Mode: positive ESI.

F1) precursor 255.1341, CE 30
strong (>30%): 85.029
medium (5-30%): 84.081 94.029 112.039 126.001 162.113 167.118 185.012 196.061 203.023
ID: C12H19N2O4+; most likely C12H18N2O4 as [M+H]+. No structure assigned.
Peak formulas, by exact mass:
84.081: C5H10N+
85.029: C4H5O2+
94.029: C5H4NO+
112.039: C5H6NO2+
162.113: C7H16NO3+
167.118: C9H15N2O+
196.061: C9H10NO4+

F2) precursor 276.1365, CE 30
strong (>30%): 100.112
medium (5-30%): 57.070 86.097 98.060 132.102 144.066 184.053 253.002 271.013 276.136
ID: Formula candidates: C12H23NO4P+, score 0.18. Fragments with one fitting formula: 144.066 C6H10NO3+, 132.102 C6H14NO2+, 100.112 C6H14N+, 98.060 C5H8NO+, 86.097 C5H12N+, 57.070 C4H9+.

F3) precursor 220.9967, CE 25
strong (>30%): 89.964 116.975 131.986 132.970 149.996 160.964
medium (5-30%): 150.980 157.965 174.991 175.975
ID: Reads as inorganic or metal-containing ion.

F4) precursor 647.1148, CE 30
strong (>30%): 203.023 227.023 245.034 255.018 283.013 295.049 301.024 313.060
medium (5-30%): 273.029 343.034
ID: Formula candidates: C22H33O18P2+, score 0.22; C27H29NaO15P+, score 0.13.

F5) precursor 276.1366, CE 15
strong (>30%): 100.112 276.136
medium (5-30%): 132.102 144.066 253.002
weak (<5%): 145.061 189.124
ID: Formula candidates: C12H23NO4P+, score 0.21. Fragments with one fitting formula: 144.066 C6H10NO3+, 132.102 C6H14NO2+, 100.112 C6H14N+.

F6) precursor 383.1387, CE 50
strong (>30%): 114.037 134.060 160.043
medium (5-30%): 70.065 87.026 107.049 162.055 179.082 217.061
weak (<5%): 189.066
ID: C16H23N4O5S+; most likely C16H22N4O5S as [M+H]+. No structure assigned. Likely class: Carboxylic acids and derivatives.
Peak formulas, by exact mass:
70.065: C4H8N+
87.026: C4H7S+
107.049: C7H7O+
114.037: C5H8NS+
134.060: C8H8NO+
160.043: C6H10NO2S+
162.055: C9H8NO2+
179.082: C9H11N2O2+
189.066: C10H9N2O2+

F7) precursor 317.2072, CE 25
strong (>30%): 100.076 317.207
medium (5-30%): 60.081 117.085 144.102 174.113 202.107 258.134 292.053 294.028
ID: Tentative composition C15H29N2O5+.
Peak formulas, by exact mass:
60.081: C3H10N+
100.076: C5H10NO+
144.102: C7H14NO2+
174.113: C8H16NO3+
202.107: C9H16NO4+
258.134: C12H20NO5+
317.207: precursor
Structure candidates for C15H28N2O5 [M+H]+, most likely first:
CCC(=O)NCCCCC(=O)OC(CC(=O)[O-])C[N+](C)(C)C (in silico), p=12%
other, p=88%

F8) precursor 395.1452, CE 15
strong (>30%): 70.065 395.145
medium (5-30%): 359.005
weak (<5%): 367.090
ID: Formula candidates: C18H23N2O8+, score 0.41. Fragments with one fitting formula: 70.065 C4H8N+. Often a marker: 70.065 (proline immonium); isomers are possible.

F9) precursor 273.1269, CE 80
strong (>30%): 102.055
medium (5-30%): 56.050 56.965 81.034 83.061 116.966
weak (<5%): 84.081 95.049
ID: C12H21N2O3S+; most likely C12H20N2O3S as [M+H]+. No structure assigned. This scan alone may not settle the call.
Peak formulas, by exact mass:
56.050: C3H6N+
81.034: C5H5O+
83.061: C4H7N2+
84.081: C5H10N+
95.049: C6H7O+
102.055: C4H8NO2+

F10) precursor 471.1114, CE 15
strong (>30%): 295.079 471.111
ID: Tentative composition C18H24NaO13+.
Peak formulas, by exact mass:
295.079: C12H16NaO7+
471.111: precursor

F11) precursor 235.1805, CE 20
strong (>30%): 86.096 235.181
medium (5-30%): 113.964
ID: C14H23N2O+; most likely C14H22N2O as [M+H]+. No structure assigned.
Peak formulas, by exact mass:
86.096: C5H12N+
235.181: precursor

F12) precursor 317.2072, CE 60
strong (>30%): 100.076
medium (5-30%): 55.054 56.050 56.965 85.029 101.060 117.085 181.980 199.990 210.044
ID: Tentative composition C15H29N2O5+.
Peak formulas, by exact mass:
55.054: C4H7+
56.050: C3H6N+
85.029: C4H5O2+
100.076: C5H10NO+
101.060: C5H9O2+

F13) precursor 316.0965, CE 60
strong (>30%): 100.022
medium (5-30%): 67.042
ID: Tentative composition C12H18N3O5S+.
Peak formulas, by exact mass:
100.022: C4H6NS+

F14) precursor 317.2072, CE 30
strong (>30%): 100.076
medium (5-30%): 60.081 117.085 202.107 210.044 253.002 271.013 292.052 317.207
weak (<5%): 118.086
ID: Tentative composition C15H29N2O5+.
Peak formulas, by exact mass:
60.081: C3H10N+
100.076: C5H10NO+
118.086: C5H12NO2+
202.107: C9H16NO4+
317.207: precursor
Structure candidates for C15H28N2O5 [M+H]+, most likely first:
CCC(=O)NCCCCC(=O)OC(CC(=O)[O-])C[N+](C)(C)C (in silico), p=12%
other, p=88%

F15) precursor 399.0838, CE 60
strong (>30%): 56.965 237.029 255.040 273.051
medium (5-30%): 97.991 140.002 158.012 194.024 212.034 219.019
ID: Not annotated.

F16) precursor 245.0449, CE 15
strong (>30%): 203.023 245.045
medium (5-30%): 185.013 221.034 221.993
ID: Reads as metal adduct ion.

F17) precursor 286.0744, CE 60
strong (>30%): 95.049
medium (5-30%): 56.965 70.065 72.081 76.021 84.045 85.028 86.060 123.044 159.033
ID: The ion is C12H16NO5S+. Likely class: Carboxylic acids and derivatives. This scan alone may not settle the call.
Peak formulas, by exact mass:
70.065: C4H8N+
72.081: C4H10N+
76.021: C2H6NS+
84.045: C4H6NO+
85.028: C4H5O2+
86.060: C4H8NO+
95.049: C6H7O+
123.044: C7H7O2+

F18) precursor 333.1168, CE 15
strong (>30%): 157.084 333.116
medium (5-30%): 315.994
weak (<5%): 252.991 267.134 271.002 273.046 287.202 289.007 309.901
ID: C12H22NaO9+; most likely C12H22O9 as [M+Na]+. No structure assigned. This scan alone may not settle the call.
Peak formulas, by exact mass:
157.084: C6H14NaO3+
333.116: precursor

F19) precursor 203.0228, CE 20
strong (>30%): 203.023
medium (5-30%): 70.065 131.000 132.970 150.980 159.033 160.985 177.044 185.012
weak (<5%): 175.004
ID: Precursor loses H2O to 185.012, CO2 to 159.033. Fragments with one fitting formula: 70.065 C4H8N+. Often a marker: 70.065 (proline immonium); isomers are possible.

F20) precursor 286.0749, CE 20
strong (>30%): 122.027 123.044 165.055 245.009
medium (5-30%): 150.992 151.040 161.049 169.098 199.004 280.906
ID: C12H16NO5S+; most likely C12H15NO5S as [M+H]+. No structure assigned. This scan alone may not settle the call.
Peak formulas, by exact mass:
122.027: C3H8NO2S+
123.044: C7H7O2+
151.040: C8H7O3+
165.055: C9H9O3+

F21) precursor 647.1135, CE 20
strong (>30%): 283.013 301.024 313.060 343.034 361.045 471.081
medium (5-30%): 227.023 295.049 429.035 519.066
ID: Precursor loses C6H8O6 to 471.081.

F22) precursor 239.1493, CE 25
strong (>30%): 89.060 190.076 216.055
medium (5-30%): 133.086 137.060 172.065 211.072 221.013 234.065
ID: [M+H]+ of C10H22O6; a weak lead is pentaethylene glycol, OCCOCCOCCOCCOCCO or something close to it.
Peak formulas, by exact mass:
89.060: C4H9O2+
133.086: C6H13O3+
137.060: C8H9O2+
Structure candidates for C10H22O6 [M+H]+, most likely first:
pentaethylene glycol, OCCOCCOCCOCCOCCO, p=43%
other, p=57%

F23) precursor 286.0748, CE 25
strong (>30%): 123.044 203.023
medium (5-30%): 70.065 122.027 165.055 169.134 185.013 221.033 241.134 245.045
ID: C12H16NO5S+; most likely C12H15NO5S as [M+H]+. No structure assigned. Likely class: Carboxylic acids and derivatives.
Peak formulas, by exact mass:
70.065: C4H8N+
122.027: C3H8NO2S+
123.044: C7H7O2+
165.055: C9H9O3+

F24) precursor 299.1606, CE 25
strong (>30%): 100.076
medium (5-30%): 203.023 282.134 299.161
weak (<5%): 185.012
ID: Formula candidates: C14H23N2O5+, score 0.95. The first would be C14H22N2O5 as [M+H]+. If C14H23N2O5+: peaks explained: 282.134 C14H20NO5+, 100.076 C5H10NO+.

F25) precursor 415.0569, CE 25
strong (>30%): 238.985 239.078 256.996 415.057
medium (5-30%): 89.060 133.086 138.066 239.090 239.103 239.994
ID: Fragments with one fitting formula: 138.066 C6H8N3O+, 133.086 C6H13O3+, 89.060 C4H9O2+. Often a marker: 133.086 (polyethylene glycol unit); isomers are possible.

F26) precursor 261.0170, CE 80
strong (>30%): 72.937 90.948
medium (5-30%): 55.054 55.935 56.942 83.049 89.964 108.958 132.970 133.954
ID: Reads as inorganic or metal-containing ion.

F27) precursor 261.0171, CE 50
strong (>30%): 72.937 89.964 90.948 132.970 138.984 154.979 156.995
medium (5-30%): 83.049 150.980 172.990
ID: Probably not a sample metabolite as such: iron adduct ion, FeC7H13N2O5+.

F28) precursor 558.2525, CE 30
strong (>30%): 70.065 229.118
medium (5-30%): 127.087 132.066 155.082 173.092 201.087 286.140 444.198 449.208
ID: Tentative composition C22H36N7O10+.
Peak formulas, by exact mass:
70.065: C4H8N+
127.087: C6H11N2O+
132.066: C5H10NO3+
155.082: C7H11N2O2+
173.092: C7H13N2O3+
201.087: C8H13N2O4+
229.118: C10H17N2O4+
286.140: C12H20N3O5+
444.198: C19H30N3O9+

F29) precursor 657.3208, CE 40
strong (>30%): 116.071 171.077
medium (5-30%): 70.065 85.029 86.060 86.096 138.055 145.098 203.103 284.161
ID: Fragments with one fitting formula: 171.077 C7H11N2O3+, 145.098 C6H13N2O2+, 138.055 C7H8NO2+, 116.071 C5H10NO2+, 86.096 C5H12N+, 86.060 C4H8NO+, 85.029 C4H5O2+, 70.065 C4H8N+. Often a marker: 86.096 (leucine or isoleucine immonium), 70.065 (proline immonium); isomers are possible.

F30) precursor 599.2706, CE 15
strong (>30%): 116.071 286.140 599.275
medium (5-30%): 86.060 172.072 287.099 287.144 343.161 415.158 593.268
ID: Fragments with one fitting formula: 172.072 C6H10N3O3+, 116.071 C5H10NO2+, 86.060 C4H8NO+.

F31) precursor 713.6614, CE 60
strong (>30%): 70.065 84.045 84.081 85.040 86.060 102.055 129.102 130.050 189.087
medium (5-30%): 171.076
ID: Fragments with one fitting formula: 171.076 C7H11N2O3+, 130.050 C5H8NO3+, 129.102 C6H13N2O+, 102.055 C4H8NO2+, 86.060 C4H8NO+, 85.040 C3H5N2O+, 84.081 C5H10N+, 84.045 C4H6NO+, 70.065 C4H8N+. Often a marker: 84.081 (lysine or pipecolate immonium), 84.045 (glutamate or glutamine fragment), 70.065 (proline immonium); isomers are possible.

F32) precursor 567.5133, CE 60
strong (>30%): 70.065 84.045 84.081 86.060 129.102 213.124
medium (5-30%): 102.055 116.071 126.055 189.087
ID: Fragments with one fitting formula: 129.102 C6H13N2O+, 126.055 C6H8NO2+, 116.071 C5H10NO2+, 102.055 C4H8NO2+, 86.060 C4H8NO+, 84.081 C5H10N+, 84.045 C4H6NO+, 70.065 C4H8N+. Often a marker: 84.081 (lysine or pipecolate immonium), 84.045 (glutamate or glutamine fragment), 70.065 (proline immonium); isomers are possible.

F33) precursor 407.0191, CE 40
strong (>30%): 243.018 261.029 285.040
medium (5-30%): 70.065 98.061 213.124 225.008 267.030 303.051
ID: Fragments with one fitting formula: 98.061 C5H8NO+, 70.065 C4H8N+.

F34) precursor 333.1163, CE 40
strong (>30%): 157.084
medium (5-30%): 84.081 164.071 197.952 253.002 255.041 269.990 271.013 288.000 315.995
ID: Precursor loses C6H8O6 to 157.084. Fragments with one fitting formula: 84.081 C5H10N+. Often a marker: 84.081 (lysine or pipecolate immonium); isomers are possible.

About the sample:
Organism listed for the study: Homo sapiens
Data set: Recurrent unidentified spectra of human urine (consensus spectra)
